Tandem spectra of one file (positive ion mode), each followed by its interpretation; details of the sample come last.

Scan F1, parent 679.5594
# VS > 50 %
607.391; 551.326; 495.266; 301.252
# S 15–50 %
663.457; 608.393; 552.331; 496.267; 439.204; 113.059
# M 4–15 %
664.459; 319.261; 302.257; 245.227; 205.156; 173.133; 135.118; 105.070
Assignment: Small ions: 173.133 C13H17+, 105.070 C8H9+. tR 15.6 min.

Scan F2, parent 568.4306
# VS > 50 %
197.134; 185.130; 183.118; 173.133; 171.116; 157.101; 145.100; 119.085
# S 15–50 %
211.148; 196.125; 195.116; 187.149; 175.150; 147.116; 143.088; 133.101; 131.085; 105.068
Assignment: Small ions: 173.133 C13H17+, 157.101 C12H13+, 133.101 C10H13+, 131.085 C10H11+, 119.085 C9H11+. tR 13.6 min.

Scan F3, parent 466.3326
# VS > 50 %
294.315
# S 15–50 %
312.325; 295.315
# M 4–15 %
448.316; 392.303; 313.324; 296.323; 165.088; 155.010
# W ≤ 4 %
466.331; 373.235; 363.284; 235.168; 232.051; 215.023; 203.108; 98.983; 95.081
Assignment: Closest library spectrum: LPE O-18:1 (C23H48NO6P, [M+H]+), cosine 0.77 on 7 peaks; too weak to name it. tR 8.8 min.

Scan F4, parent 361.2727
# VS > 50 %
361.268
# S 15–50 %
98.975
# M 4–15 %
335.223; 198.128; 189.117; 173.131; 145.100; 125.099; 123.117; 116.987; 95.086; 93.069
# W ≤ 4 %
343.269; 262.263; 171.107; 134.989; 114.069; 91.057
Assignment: Small ions: 145.100 C11H13+, 123.117 C9H15+, 95.086 C7H11+. tR 9.5 min.

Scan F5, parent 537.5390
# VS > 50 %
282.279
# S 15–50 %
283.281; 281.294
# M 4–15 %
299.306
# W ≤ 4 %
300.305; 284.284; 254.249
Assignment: Tentatively N-[2-(hexadecanoylamino)ethyl]hexadecanamide, CCCCCCCCCCCCCCCC(=O)NCCNC(=O)CCCCCCCCCCCCCCC or a related isomer (C34H68N2O2, [M+H]+). tR 15.2 min.
Peak formulas, by exact mass: 299.306 = C18H39N2O+; 282.279 = C18H36NO+; 281.294 = C18H37N2+
Ranked candidates for C34H68N2O2 [M+H]+: N-[2-(hexadecanoylamino)ethyl]hexadecanamide, CCCCCCCCCCCCCCCC(=O)NCCNC(=O)CCCCCCCCCCCCCCC: 50%; not listed: 50%

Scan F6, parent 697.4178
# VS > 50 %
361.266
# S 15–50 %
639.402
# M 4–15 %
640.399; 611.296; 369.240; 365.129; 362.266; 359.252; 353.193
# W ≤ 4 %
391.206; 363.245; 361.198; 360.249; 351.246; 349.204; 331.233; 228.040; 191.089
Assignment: Tentative composition C35H62NaO12+. Another ion of the same compound would help confirm this. tR 8.5 min.

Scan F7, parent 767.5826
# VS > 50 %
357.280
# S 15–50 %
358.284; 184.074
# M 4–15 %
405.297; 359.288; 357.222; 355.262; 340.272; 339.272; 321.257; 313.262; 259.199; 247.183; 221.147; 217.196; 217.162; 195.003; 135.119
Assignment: Tentatively CC(CCC(=O)OC1CCC2(C)C(CCC3C2CC(O)C2(C)C(C(C)CCC(=O)O)CCC32)C1)C1CCC2C3CCC4CC(O)CCC4(C)C3CC(O)C12C or a related isomer (C48H78O7, [M+H]+). tR 12.7 min.
Peak formulas, by exact mass: 357.280 = C24H37O2+; 357.222 = C26H29O+; 355.262 = C24H35O2+; 321.257 = C24H33+; 217.196 = C16H25+; 184.074 = C9H12O4+•

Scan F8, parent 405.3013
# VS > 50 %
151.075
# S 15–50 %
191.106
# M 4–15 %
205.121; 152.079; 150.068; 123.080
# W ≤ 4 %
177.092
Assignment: [M+H]+ of C25H40O4; probably 11'-Carboxy-gamma-chromanol, Cc1c(O)cc2c(c1C)OC(C)(CCCC(C)CCCC(C)CCC(=O)O)CC2 or a near isomer. Likely class: Prenol lipids. tR 9.6 min.
Peak formulas, by exact mass: 191.106 = C12H15O2+; 151.075 = C9H11O2+; 123.080 = C8H11O+
Ranked candidates for C25H40O4 [M+H]+: 11'-Carboxy-gamma-chromanol, Cc1c(O)cc2c(c1C)OC(C)(CCCC(C)CCCC(C)CCC(=O)O)CC2: 71%; not listed: 29%

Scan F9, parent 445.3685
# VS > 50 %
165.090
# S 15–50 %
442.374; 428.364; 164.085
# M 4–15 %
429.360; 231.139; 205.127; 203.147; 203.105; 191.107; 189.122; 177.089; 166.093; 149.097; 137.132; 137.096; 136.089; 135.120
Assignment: Ion formula C29H49O3+; adduct and structure open. A better scan would help confirm this. tR 12.9 min.
Peak formulas, by exact mass: 428.364 = C29H48O2+•; 191.107 = C12H15O2+; 165.090 = C10H13O2+; 149.097 = C10H13O+; 137.132 = C10H17+; 137.096 = C9H13O+

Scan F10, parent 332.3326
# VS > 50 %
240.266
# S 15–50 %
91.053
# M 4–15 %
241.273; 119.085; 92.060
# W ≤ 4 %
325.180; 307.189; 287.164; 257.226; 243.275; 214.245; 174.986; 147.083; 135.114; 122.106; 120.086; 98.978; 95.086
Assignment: Ion formula C23H42N+; adduct and structure open. A better scan would help confirm this. Much of the strong signal is not assigned to this ion. tR 8.7 min.

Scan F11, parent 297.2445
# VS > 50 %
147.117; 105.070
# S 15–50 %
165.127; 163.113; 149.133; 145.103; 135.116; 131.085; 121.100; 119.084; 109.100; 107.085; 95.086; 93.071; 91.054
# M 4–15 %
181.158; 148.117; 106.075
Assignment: Likely formula C18H32O3 ([M+H]+, ion C18H33O3+). tR 8.3 min.
Peak formulas, by exact mass: 165.127 = C11H17O+ (C7H16O2 lost); 163.113 = C11H15O+ (C7H18O2 lost); 149.133 = C11H17+ (C7H16O3 lost); 147.117 = C11H15+ (C7H18O3 lost); 135.116 = C10H15+ (C8H18O3 lost); 131.085 = C10H11+ (C8H22O3 lost); 107.085 = C8H11+ (C10H22O3 lost); 105.070 = C8H9+ (C10H24O3 lost); 95.086 = C7H11+; 93.071 = C7H9+; 91.054 = C7H7+

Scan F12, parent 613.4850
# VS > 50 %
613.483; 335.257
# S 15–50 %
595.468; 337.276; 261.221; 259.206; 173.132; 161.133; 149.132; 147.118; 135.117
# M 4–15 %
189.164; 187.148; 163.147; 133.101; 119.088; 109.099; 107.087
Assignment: Likely formula C39H64O5 ([M+H]+, ion C39H65O5+). tR 13.3 min.

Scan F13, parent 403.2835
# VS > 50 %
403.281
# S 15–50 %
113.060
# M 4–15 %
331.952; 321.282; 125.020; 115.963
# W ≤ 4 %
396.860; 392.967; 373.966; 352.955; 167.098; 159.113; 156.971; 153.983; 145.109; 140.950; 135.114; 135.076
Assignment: Small ions: 159.113 C7H15N2O2+, 113.060 C6H9O2+. tR 11.5 min.

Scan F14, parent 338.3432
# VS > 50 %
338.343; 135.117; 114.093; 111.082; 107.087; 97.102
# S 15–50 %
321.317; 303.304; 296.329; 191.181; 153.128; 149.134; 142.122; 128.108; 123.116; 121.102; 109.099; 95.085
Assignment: Ion formula C22H44NO+; adduct and structure open. A better scan would help confirm this. tR 13.7 min.

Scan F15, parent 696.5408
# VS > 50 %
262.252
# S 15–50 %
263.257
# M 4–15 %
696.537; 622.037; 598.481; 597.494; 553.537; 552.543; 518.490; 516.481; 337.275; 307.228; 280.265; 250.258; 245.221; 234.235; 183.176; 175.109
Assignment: Likely the lipid HexCer 34:3;O2 (C40H73NO8, [M+H]+). tR 14.1 min.
Peak formulas, by exact mass: 696.537 = C40H74NO8+ (precursor); 553.537 = C39H69O+ (CH5NO7 lost); 337.275 = C21H37O3+; 307.228 = C19H31O3+; 280.265 = C18H34NO+; 262.252 = C18H32N+

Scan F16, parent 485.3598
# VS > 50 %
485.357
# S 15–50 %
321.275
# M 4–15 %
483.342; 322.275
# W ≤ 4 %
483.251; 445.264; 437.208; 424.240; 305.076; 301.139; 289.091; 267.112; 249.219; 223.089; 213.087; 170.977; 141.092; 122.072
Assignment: Formula candidates: C26H49N2O6+ (score 0.19, explains 49%). Small ions: 141.092 C8H13O2+. tR 8.9 min.

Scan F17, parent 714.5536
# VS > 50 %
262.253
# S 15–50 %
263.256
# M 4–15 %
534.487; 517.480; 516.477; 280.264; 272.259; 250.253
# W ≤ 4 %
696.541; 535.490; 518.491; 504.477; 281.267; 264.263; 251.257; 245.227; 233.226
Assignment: Likely formula C40H75NO9 ([M+H]+, ion C40H76NO9+). Likely class: Sphingolipids. tR 14.1 min.
Peak formulas, by exact mass: 534.487 = C34H64NO3+ (C6H12O6 lost); 516.477 = C34H62NO2+ (C6H14O7 lost); 280.264 = C18H34NO+; 272.259 = C16H34NO2+; 262.253 = C18H32N+; 250.253 = C17H32N+

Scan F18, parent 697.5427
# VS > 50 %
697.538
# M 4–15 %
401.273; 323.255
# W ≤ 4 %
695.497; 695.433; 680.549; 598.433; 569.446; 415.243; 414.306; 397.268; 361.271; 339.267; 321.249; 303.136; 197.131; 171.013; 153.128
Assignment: Tentative composition C42H74NaO6+. A better scan would help confirm this. tR 15.2 min.

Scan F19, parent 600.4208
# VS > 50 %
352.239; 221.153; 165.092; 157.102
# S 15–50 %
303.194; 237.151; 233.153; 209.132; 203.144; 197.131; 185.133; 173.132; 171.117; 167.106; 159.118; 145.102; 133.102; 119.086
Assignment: Formula candidates: C36H59NO4P+ (score 0.21, explains 100%). Small ions: 173.132 C13H17+, 171.117 C13H15+, 159.118 C12H15+, 157.102 C12H13+, 133.102 C10H13+, 119.086 C9H11+. tR 10.5 min.

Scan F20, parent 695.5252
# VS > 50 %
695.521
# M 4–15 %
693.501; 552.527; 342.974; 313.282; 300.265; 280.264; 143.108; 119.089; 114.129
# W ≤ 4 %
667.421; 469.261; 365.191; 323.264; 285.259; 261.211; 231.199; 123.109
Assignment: Tentative composition C42H72NaO6+. A better scan would help confirm this. tR 14.6 min.

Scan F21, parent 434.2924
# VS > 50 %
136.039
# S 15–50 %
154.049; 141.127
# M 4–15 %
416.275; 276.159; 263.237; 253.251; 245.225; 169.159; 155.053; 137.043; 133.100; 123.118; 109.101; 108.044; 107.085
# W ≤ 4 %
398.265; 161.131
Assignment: Likely formula C25H39NO5 ([M+H]+, ion C25H40NO5+). A better scan would help confirm this. tR 9.0 min.
Peak formulas, by exact mass: 276.159 = C16H22NO3+ (C9H18O2 lost); 263.237 = C18H31O+ (C7H9NO4 lost); 169.159 = C11H21O+; 154.049 = C7H8NO3+; 141.127 = C9H17O+; 136.039 = C7H6NO2+; 123.118 = C9H15+; 109.101 = C8H13+; 108.044 = C6H6NO+; 107.085 = C8H11+

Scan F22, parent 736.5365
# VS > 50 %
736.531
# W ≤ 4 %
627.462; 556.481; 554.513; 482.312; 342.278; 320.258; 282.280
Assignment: Tentative composition C40H75NNaO9+. A better scan would help confirm this. tR 14.1 min.
Peak formulas, by exact mass: 736.531 = C40H75NNaO9+ (precursor); 554.513 = C34H68NO4+ (C6H7NaO5 lost); 482.312 = C26H44NO7+; 320.258 = C20H34NO2+; 282.280 = C18H36NO+

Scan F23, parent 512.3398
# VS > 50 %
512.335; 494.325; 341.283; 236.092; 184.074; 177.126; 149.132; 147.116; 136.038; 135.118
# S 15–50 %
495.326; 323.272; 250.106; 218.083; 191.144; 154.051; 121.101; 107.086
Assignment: Small ions: 149.132 C11H17+, 147.116 C11H15+, 135.118 C10H15+, 121.101 C9H13+, 107.086 C8H11+. tR 7.8 min.

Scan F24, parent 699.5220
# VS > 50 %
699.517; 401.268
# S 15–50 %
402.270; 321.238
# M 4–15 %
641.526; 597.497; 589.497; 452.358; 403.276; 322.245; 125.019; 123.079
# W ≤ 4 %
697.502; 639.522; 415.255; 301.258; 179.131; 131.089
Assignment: Tentative composition C41H72NaO7+. A better scan would help confirm this. tR 15.7 min.
Peak formulas, by exact mass: 699.517 = C41H72NaO7+ (precursor); 639.522 = C38H71O7+ (C3HNa lost); 589.497 = C39H66NaO2+ (C2H6O5 lost)

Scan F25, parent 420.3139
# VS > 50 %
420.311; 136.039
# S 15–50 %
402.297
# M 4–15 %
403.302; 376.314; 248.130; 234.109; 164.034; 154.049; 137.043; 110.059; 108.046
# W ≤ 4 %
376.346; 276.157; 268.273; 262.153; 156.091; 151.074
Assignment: Tentative composition C25H42NO4+. A better scan would help confirm this. tR 12.6 min.
Peak formulas, by exact mass: 420.311 = C25H42NO4+ (precursor); 248.130 = C14H18NO3+ (C11H24O lost); 164.034 = C8H6NO3+; 136.039 = C7H6NO2+; 110.059 = C6H8NO+

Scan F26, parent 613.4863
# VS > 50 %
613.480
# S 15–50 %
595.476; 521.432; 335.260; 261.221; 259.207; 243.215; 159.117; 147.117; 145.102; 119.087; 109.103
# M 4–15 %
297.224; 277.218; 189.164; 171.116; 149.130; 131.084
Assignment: Tentative composition C39H65O5+. tR 14.6 min.

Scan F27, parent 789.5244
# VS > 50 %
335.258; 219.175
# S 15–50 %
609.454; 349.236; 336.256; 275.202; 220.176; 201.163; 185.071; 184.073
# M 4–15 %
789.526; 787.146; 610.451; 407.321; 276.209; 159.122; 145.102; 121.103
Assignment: Small ions: 145.102 C11H13+. tR 12.5 min.

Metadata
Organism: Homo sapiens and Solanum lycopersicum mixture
Instrument: maXis
Serum percent: 0
Material: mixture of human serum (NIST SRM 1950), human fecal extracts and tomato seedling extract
Extract: 70/30 methanol/water, SPE Oasis HLB
Project: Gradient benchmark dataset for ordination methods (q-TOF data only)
